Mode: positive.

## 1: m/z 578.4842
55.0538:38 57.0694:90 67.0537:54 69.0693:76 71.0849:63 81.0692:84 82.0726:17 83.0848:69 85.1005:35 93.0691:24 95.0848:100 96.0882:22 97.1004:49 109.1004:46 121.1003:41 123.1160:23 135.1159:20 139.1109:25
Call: Tentative composition C36H65O5+. Elutes at 851 s.

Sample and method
Sample origin: Homo sapiens
Mass spectrometer: Orbitrap Fusion Lumos
Method: C18 HSS T3, positive mode
Extract: cold ethanol protein precipitation
Material: plasma (NIST SRM 1950)
Dataset: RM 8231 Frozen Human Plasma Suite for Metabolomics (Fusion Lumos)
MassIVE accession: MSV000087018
